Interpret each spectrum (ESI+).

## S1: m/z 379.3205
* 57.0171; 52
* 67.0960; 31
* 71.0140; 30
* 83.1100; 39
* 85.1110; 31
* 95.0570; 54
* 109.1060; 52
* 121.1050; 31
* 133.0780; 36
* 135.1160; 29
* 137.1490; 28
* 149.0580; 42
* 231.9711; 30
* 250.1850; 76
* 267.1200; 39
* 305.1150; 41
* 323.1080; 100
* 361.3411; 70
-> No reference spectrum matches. Formula: undetermined. Eluted at 935 s.

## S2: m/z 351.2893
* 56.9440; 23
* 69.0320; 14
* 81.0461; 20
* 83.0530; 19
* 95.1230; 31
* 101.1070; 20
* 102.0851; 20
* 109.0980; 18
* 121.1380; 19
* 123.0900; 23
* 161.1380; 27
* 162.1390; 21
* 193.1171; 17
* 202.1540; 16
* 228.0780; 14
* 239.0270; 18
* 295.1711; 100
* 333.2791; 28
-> Tentative composition C22H39O3+. Eluted at 941 s.

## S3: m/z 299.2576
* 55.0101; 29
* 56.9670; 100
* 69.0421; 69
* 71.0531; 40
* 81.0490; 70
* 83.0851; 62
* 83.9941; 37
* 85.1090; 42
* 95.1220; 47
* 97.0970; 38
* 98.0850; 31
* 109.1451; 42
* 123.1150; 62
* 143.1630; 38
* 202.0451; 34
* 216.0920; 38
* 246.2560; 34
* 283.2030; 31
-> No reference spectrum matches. Formula: undetermined. Eluted at 929 s.

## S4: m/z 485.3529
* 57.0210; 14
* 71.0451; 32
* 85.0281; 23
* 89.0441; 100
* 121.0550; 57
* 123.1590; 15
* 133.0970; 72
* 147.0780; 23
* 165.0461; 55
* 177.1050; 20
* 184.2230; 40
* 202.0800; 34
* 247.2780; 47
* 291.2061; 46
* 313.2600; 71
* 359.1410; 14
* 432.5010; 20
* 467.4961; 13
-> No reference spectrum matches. Formula: undetermined. Eluted at 931 s.

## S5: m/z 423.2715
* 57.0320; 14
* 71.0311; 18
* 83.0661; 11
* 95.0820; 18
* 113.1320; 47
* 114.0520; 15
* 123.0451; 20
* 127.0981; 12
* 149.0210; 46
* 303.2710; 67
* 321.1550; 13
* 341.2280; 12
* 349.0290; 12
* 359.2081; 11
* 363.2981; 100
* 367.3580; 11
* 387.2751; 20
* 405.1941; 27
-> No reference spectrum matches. Formula: undetermined. Eluted at 939 s.

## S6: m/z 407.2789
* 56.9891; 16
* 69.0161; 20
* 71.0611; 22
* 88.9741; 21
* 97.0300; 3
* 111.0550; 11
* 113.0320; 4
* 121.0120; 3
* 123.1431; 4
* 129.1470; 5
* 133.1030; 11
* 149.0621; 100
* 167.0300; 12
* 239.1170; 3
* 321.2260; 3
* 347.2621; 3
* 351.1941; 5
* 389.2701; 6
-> Tentative composition C24H39O5+. Much of the strong signal is not assigned to this ion. Eluted at 936 s.

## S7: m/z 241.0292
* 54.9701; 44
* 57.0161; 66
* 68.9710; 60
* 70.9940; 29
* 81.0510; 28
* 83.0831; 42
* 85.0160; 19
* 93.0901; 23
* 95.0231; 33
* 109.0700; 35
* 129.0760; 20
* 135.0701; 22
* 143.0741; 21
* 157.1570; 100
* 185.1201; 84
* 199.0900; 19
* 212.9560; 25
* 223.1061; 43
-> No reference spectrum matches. Formula: undetermined. Eluted at 935 s.

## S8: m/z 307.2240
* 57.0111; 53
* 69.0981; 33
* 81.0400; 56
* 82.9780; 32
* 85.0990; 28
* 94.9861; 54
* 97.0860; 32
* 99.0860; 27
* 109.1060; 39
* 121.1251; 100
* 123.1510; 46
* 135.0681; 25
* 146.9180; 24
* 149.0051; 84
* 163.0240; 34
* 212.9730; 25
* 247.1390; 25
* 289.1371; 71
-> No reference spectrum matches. Formula: undetermined. Eluted at 929 s.

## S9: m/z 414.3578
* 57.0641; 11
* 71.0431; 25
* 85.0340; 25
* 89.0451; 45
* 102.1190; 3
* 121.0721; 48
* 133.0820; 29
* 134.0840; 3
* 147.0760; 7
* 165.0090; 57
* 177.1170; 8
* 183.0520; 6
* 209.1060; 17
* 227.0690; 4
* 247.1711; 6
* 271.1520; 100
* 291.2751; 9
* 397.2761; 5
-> Tentative composition C24H48NO4+. Much of the strong signal is not assigned to this ion. Eluted at 938 s.

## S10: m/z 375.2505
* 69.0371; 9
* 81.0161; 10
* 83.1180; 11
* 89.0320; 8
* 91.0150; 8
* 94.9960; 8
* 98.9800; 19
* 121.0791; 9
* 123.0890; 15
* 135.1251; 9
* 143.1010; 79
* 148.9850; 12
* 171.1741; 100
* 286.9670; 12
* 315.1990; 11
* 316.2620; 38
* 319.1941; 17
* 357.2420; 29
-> Tentative composition C21H36NaO4+. This ion alone may not settle the call. Eluted at 933 s.

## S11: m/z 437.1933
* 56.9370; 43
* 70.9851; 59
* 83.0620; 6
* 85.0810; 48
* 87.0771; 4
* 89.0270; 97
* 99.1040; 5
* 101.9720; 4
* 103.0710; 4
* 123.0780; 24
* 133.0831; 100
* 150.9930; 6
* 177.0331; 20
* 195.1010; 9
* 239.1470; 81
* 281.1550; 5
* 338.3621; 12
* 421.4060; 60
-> Tentative composition C24H30NaO6+. This scan alone may not settle the call. Much of the strong signal is not assigned to this ion. Eluted at 940 s.

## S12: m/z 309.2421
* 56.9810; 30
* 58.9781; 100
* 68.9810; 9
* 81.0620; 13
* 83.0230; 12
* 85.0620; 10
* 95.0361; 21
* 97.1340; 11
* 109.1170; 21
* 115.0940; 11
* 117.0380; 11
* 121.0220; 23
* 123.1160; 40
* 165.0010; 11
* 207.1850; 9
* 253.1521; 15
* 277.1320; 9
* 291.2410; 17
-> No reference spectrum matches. Formula: undetermined. Eluted at 939 s.

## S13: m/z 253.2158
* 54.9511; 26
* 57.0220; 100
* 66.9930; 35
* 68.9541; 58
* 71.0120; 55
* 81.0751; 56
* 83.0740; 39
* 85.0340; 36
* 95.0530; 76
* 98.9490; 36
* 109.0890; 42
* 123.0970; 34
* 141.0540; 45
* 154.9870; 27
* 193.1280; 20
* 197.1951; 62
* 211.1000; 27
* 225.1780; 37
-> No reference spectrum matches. Formula: undetermined. Eluted at 927 s.

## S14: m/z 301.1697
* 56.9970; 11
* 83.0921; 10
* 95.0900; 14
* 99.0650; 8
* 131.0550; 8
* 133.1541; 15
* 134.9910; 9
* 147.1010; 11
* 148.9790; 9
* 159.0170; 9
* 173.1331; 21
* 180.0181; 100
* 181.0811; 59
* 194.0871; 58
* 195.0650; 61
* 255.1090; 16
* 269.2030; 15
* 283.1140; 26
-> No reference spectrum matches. Formula: undetermined. Eluted at 931 s.

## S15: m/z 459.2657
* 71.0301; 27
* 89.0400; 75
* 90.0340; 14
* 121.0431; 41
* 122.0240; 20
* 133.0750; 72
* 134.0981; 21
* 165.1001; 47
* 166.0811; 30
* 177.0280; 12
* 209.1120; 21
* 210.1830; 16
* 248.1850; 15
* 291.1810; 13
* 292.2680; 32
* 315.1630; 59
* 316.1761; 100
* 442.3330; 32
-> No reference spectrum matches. Formula: undetermined. Eluted at 927 s.

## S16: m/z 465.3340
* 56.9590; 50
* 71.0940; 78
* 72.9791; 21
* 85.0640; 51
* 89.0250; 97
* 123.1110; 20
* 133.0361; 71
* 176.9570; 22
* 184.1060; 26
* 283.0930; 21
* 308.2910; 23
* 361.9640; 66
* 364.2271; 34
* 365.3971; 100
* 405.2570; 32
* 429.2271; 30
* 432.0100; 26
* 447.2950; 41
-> Tentative composition C26H50KO4+. This ion alone may not settle the call. Eluted at 932 s.

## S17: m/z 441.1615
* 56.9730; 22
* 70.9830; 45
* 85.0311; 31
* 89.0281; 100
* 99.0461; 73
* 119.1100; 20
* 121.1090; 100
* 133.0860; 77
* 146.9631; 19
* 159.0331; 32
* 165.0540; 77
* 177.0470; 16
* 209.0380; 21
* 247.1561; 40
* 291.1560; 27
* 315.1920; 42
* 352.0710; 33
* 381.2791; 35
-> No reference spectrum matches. Formula: undetermined. Eluted at 931 s.

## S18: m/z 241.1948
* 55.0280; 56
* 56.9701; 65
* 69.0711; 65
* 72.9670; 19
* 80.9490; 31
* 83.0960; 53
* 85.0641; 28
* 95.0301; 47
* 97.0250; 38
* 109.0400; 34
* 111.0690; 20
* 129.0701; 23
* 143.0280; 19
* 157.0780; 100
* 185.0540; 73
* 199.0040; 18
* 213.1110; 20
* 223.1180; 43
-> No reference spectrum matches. Formula: undetermined. Eluted at 940 s.

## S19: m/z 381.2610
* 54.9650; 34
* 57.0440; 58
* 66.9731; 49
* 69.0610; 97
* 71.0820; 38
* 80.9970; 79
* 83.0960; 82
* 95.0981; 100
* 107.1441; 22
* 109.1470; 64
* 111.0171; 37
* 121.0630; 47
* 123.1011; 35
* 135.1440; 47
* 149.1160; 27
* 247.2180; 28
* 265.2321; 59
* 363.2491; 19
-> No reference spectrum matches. Formula: undetermined. Neutral losses: H2O to 363.2491. Eluted at 935 s.

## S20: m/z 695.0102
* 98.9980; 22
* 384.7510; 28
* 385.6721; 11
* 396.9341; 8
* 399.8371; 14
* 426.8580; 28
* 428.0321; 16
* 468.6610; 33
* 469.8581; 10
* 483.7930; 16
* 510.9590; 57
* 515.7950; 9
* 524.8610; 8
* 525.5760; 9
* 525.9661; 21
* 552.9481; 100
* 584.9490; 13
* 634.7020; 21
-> Likely inorganic or metal-containing ion. Estimated probability 0.65. Eluted at 932 s.

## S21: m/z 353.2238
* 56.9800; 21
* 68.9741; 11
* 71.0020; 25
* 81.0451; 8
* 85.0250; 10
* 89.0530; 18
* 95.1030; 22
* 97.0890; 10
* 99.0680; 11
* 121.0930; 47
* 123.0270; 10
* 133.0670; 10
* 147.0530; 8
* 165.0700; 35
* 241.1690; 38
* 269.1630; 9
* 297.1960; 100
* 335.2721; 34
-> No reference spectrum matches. Formula: undetermined. Eluted at 940 s.

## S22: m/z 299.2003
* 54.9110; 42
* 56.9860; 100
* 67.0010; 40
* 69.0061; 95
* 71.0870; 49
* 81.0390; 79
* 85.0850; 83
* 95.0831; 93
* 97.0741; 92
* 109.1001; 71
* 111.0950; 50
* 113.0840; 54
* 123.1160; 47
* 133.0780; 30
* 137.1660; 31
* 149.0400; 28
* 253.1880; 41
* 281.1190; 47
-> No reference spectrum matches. Formula: undetermined. Eluted at 928 s.

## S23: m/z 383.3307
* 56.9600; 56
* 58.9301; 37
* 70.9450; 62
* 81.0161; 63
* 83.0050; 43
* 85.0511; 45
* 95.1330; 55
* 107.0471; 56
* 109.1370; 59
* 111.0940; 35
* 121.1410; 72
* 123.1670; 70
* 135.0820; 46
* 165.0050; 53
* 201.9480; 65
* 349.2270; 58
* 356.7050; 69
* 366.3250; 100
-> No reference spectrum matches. Formula: undetermined. Eluted at 940 s.

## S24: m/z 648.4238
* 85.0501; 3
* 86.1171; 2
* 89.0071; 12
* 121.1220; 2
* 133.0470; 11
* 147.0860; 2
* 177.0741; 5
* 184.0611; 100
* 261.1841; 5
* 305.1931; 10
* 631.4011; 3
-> Tentative composition C33H63NO9P+. This scan alone may not settle the call. Eluted at 941 s.

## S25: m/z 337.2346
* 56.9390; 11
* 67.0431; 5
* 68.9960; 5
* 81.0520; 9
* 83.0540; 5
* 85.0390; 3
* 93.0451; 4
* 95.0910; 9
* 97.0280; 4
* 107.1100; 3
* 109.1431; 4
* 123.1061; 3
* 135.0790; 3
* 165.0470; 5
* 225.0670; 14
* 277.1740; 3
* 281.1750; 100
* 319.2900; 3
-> Tentative composition C18H34NaO4+. Eluted at 934 s.

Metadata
Species: Homo sapiens
MS platform: Orbitrap Eclipse
Material: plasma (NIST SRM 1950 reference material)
Method: MS/MS in quadrupole linear ion trap
Title: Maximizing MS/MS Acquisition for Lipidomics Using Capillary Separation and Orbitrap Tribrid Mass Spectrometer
